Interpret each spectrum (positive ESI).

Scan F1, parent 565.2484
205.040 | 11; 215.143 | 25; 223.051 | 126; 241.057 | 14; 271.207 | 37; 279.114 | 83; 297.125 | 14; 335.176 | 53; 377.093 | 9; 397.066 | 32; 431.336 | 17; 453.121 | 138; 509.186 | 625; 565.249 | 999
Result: Tentative composition C29H43O7P2+. Retention time: 283 s.
Annotated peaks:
  m/z 223.051 C11H12O3P+
  m/z 271.207 C19H27O+
  m/z 453.121 C21H27O7P2+
  m/z 509.186 C25H35O7P2+
  m/z 565.249 C29H43O7P2+ (precursor)

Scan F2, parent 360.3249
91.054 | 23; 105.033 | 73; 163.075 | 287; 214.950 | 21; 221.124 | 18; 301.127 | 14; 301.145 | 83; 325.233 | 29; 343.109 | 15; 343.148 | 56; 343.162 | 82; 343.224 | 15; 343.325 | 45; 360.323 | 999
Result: The ion is C22H43NNaO+. Another ion of the same compound would help confirm this. Retention time: 265 s.

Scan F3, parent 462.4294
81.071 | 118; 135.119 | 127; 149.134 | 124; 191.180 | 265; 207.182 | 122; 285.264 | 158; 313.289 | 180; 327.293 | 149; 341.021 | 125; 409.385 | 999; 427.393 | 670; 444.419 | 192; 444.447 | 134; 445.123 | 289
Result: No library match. Tentative formulas, best first: C30H56NO2+ (score 0.83, explains 40%). Top candidate: [M+H]+ of C30H55NO2. Assuming C30H56NO2+: main product ions: 444.419 C30H54NO+, 427.393 C30H51O+, 409.385 C30H49+, 191.180 C14H23+. Losses from the precursor: H2O to 444.419, H2O + NH3 to 427.393. Retention time: 237 s.

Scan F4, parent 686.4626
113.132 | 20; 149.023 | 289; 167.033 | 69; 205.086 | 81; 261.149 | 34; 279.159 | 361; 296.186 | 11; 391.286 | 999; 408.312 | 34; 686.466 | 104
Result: Tentative composition C40H64NO8+. Another ion of the same compound would help confirm this. Retention time: 241 s.
Annotated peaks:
  m/z 149.023 C8H5O3+
  m/z 167.033 C8H7O4+
  m/z 205.086 C12H13O3+
  m/z 279.159 C16H23O4+
  m/z 391.286 C24H39O4+
  m/z 686.466 C40H64NO8+ (precursor)

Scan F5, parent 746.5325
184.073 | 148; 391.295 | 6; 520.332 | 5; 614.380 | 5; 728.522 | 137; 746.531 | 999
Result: Probably PC 32:2;O, C40H76NO9P, as [M+H]+. Retention time: 238 s.
Annotated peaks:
  m/z 184.073 C5H15NO4P+
  m/z 728.522 C40H75NO8P+
  m/z 746.531 C40H77NO9P+ (precursor)

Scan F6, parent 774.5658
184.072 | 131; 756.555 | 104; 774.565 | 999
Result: A weak lead: PC 34:2;O, C42H80NO9P, [M+H]+. Retention time: 264 s.
Annotated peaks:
  m/z 184.072 C5H15NO4P+
  m/z 756.555 C42H79NO8P+
  m/z 774.565 C42H81NO9P+ (precursor)

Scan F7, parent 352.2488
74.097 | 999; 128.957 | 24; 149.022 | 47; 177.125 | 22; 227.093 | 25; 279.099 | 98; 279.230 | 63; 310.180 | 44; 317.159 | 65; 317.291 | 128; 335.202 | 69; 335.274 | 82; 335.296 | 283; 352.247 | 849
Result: Tentative composition C20H34NO4+. This spectrum alone may not be enough to confirm it. Retention time: 212 s.

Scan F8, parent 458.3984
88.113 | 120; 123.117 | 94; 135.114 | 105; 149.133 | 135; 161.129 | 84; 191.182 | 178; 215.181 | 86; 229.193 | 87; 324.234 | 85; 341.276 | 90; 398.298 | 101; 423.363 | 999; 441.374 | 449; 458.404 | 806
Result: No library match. Tentative formulas, best first: C30H52NO2+ (score 0.69, explains 41%). Assuming C30H52NO2+: fragment formulas: 441.374 C30H49O2+, 423.363 C30H47O+, 149.133 C11H17+, 123.117 C9H15+. Retention time: 224 s.

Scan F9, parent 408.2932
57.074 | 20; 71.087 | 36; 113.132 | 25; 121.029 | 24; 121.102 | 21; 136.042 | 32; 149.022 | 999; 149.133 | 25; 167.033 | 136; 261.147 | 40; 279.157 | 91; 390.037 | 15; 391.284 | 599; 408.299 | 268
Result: Tentative composition C24H42NO2S+. A better scan would help confirm this. Much of the strong signal is not assigned to this ion. Retention time: 209 s.

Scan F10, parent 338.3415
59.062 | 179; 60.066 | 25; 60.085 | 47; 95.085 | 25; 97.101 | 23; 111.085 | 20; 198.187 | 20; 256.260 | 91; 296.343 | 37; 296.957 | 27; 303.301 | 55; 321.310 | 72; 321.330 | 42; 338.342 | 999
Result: Tentative composition C22H44NO+. Retention time: 237 s.

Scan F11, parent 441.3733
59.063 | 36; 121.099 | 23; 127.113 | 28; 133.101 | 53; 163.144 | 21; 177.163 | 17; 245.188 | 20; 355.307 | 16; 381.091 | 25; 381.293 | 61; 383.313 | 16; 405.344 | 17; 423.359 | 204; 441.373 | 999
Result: Tentative composition C30H49O2+. Retention time: 224 s.

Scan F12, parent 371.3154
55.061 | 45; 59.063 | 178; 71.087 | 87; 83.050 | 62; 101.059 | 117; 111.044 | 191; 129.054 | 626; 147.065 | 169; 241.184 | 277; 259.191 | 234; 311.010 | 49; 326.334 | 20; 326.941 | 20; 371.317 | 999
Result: Tentatively Di(2-ethylhexyl) adipate, CCCCC(CC)COC(=O)CCCCC(=O)OCC(CC)CCCC (C22H42O4, [M+H]+). Likely class: Fatty Acyls. Retention time: 219 s.
Annotated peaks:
  m/z 83.050 C5H7O+
  m/z 101.059 C5H9O2+
  m/z 111.044 C6H7O2+
  m/z 129.054 C6H9O3+
  m/z 147.065 C6H11O4+
  m/z 259.191 C14H27O4+
  m/z 371.317 C22H43O4+ (precursor)
Chance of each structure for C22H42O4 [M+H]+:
  Di(2-ethylhexyl) adipate, CCCCC(CC)COC(=O)CCCCC(=O)OCC(CC)CCCC, p=0.57
  Dioctyl adipate, CCCCCCCCOC(=O)CCCCC(=O)OCCCCCCCC, p=0.12
  bis(6-methylheptyl) hexanedioate, CC(C)CCCCCOC(=O)CCCCC(=O)OCCCCCC(C)C, p=0.04
  other, p=0.27

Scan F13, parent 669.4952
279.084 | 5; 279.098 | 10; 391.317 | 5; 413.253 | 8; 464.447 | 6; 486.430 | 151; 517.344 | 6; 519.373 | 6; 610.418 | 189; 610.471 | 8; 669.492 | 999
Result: C35H71N2NaO6P+; most likely C35H71N2O6P as [M+Na]+. No structure assigned. Likely class: Sphingolipids. Retention time: 260 s.
Annotated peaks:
  m/z 413.253 C19H39N2NaO4P+
  m/z 610.418 C32H62NNaO6P+
  m/z 669.492 C35H71N2NaO6P+ (precursor)

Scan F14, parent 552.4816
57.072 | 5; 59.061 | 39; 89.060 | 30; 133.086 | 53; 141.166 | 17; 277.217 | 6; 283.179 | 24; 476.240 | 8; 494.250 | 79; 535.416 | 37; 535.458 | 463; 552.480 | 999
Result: Tentatively CCCCCCCCCCCCCCCCCCOCCOCCOCCOCCOCCOCCO or a related isomer (C30H62O7, [M+NH4]+). Retention time: 266 s.
Annotated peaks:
  m/z 535.458 C30H63O7+
  m/z 552.480 C30H66NO7+ (precursor)
Chance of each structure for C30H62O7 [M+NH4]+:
  CCCCCCCCCCCCCCCCCCOCCOCCOCCOCCOCCOCCO, p=0.52
  other, p=0.48

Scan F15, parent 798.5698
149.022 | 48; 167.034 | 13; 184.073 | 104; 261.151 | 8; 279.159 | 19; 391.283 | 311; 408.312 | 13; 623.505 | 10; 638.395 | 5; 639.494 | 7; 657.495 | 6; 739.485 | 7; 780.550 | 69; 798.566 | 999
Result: A weak lead: PC 36:4;O, C44H80NO9P, [M+H]+. A better scan would help confirm this. Retention time: 261 s.
Annotated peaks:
  m/z 167.034 C8H7O4+
  m/z 184.073 C5H15NO4P+
  m/z 279.159 C16H23O4+
  m/z 391.283 C24H39O4+
  m/z 408.312 C24H42NO4+
  m/z 780.550 C44H79NO8P+
  m/z 798.566 C44H81NO9P+ (precursor)

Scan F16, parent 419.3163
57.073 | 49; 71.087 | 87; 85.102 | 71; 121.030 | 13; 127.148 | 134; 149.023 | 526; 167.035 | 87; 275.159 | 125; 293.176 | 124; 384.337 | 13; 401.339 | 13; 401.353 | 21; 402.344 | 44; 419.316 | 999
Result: C26H43O4+; most likely C26H42O4 as [M+H]+. No structure assigned. Likely class: Benzene and substituted derivatives. A better scan would help confirm this. Retention time: 260 s.
Annotated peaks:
  m/z 127.148 C9H19+
  m/z 149.023 C8H5O3+
  m/z 293.176 C17H25O4+
  m/z 419.316 C26H43O4+ (precursor)
Chance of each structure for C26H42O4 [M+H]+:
  Diisononyl phthalate, CC(C)CCCCCCOC(=O)c1ccccc1C(=O)OCCCCCCC(C)C, p=0.30
  Bis(3,5,5-trimethylhexyl) phthalate, CC(CCOC(=O)c1ccccc1C(=O)OCCC(C)CC(C)(C)C)CC(C)(C)C, p=0.09
  other, p=0.61

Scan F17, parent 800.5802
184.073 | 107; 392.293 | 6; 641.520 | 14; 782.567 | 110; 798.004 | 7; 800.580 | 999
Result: A weak lead: PC 36:3;O, C44H82NO9P, [M+H]+. Retention time: 279 s.
Annotated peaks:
  m/z 184.073 C5H15NO4P+
  m/z 782.567 C44H81NO8P+
  m/z 800.580 C44H83NO9P+ (precursor)

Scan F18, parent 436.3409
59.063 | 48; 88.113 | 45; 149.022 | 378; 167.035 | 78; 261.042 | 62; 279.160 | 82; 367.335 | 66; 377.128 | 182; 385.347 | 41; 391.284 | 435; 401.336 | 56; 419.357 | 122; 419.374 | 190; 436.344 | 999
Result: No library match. No formula scored well. Losses from the precursor: C2H7N to 391.284. Fragments with one fitting formula: 88.113 C5H14N+. Retention time: 220 s.

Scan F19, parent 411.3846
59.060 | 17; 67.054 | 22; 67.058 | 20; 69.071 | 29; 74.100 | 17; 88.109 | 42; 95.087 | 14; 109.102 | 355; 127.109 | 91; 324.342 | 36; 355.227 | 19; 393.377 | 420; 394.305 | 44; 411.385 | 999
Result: Tentative composition C26H51O3+. A better scan would help confirm this. Retention time: 275 s.

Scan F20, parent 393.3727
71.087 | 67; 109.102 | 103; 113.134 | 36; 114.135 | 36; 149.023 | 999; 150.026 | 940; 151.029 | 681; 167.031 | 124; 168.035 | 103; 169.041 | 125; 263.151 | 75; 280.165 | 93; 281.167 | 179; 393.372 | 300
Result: Tentative composition C26H49O2+. Another ion of the same compound would help confirm this. Much of the strong signal is not assigned to this ion. Retention time: 275 s.

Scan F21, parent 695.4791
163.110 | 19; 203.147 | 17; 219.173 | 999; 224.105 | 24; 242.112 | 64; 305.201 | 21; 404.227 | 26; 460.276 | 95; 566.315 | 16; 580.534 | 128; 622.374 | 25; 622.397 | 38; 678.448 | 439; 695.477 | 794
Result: Tentative composition C40H63N4O6+. Retention time: 243 s.
Annotated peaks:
  m/z 219.173 C15H23O+
  m/z 678.448 C40H60N3O6+
  m/z 695.477 C40H63N4O6+ (precursor)

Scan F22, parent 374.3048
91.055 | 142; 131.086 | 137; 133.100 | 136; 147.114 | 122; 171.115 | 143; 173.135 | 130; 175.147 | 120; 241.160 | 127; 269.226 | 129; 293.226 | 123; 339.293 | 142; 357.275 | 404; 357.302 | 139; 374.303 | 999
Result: The ion is C24H40NO2+. Retention time: 258 s.

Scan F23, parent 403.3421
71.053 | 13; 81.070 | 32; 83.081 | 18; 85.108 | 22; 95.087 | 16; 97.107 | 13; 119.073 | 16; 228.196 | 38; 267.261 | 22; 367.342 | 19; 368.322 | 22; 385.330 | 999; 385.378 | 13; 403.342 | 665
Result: C23H47O5+; most likely C23H46O5 as [M+H]+. No structure assigned. Likely class: Fatty Acyls. A better scan would help confirm this. Retention time: 209 s.
Annotated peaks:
  m/z 385.330 C23H45O4+
  m/z 403.342 C23H47O5+ (precursor)
Chance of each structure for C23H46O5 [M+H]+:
  [3-hydroxy-2,2-bis(hydroxymethyl)propyl] octadecanoate, CCCCCCCCCCCCCCCCCC(=O)OCC(CO)(CO)CO, p=0.13
  CC(CCC(C(=O)OCC(CO)(CO)CO)C(C)CC(C)(C)C)CC(C)(C)C, p=0.03
  other, p=0.84

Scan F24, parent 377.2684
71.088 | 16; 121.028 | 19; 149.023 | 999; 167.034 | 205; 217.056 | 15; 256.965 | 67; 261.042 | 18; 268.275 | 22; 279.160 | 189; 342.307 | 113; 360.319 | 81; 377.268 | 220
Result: C23H37O4+; most likely C23H36O4 as [M+H]+. No structure assigned. Likely class: Benzene and substituted derivatives. Retention time: 219 s.
Annotated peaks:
  m/z 149.023 C8H5O3+
  m/z 167.034 C8H7O4+
  m/z 279.160 C16H23O4+
  m/z 377.268 C23H37O4+ (precursor)
Chance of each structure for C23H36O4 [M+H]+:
  2-O-heptan-2-yl 1-O-octyl benzene-1,2-dicarboxylate, CCCCCCCCOC(=O)c1ccccc1C(=O)OC(C)CCCCC, p=0.21
  CCCCCCCCOC(=O)c1ccccc1C(=O)OC(C)CCC(C)C, p=0.10
  CCCCCCCCOC(=O)c1ccccc1C(=O)OC(C(C)C)C(C)C, p=0.05
  2-pentadecoxycarbonylbenzoic acid, CCCCCCCCCCCCCCCOC(=O)c1ccccc1C(=O)O, p=0.05
  other, p=0.59

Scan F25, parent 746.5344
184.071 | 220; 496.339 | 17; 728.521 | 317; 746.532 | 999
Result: A weak lead: PC 32:2;O, C40H76NO9P, [M+H]+. Retention time: 266 s.
Annotated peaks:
  m/z 496.339 C24H51NO7P+
  m/z 728.521 C40H75NO8P+
  m/z 746.532 C40H77NO9P+ (precursor)

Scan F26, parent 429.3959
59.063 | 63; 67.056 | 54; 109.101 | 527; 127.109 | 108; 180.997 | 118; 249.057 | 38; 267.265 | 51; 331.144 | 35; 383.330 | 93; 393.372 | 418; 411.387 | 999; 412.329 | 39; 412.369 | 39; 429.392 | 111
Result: Tentative composition C26H53O4+. Another ion of the same compound would help confirm this. Retention time: 276 s.

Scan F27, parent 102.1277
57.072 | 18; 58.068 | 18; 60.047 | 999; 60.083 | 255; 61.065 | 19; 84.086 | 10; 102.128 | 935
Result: Tentative composition C6H16N+. Retention time: 262 s.

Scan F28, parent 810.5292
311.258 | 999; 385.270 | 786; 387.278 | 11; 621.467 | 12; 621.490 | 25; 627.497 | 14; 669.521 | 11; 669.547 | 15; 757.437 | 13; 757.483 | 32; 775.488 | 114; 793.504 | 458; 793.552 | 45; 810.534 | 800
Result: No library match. No formula scored well. Losses from the precursor: NH3 to 793.504, H2O + NH3 to 775.488. Retention time: 274 s.

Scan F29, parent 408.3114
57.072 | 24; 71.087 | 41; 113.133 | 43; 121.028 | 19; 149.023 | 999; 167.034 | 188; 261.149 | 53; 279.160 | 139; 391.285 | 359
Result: C24H42NO4+; most likely C24H38O4 as [M+NH4]+. No structure assigned. Likely class: Benzene and substituted derivatives. Retention time: 246 s.
Annotated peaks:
  m/z 113.133 C8H17+
  m/z 149.023 C8H5O3+
  m/z 167.034 C8H7O4+
  m/z 279.160 C16H23O4+
  m/z 391.285 C24H39O4+
Chance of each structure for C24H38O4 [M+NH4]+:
  Bis(2-ethylhexyl) terephthalate, CCCCC(CC)COC(=O)c1ccc(C(=O)OCC(CC)CCCC)cc1, p=0.30
  bis(2-ethylhexyl) benzene-1,3-dicarboxylate, CCCCC(CC)COC(=O)c1cccc(C(=O)OCC(CC)CCCC)c1, p=0.09
  dioctyl benzene-1,4-dicarboxylate, CCCCCCCCOC(=O)c1ccc(C(=O)OCCCCCCCC)cc1, p=0.06
  bis(6-methylheptyl) benzene-1,3-dicarboxylate, CC(C)CCCCCOC(=O)c1cccc(C(=O)OCCCCCC(C)C)c1, p=0.04
  dioctyl benzene-1,3-dicarboxylate, CCCCCCCCOC(=O)c1cccc(C(=O)OCCCCCCCC)c1, p=0.04
  other, p=0.47

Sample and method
Organism or sample type: Homo sapiens
Study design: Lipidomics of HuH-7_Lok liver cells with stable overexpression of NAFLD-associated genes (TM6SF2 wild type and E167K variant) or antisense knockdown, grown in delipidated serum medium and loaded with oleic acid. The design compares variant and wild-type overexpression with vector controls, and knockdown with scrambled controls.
Sample metadata: dose: 200 uM; genotype: empty vector; treatment: BSA-oleic acid; medium: delipidated serum DMEM; strain: HuH-7_Lok; material: cells; time: 24 hours; method: positive mode QTOF
Project: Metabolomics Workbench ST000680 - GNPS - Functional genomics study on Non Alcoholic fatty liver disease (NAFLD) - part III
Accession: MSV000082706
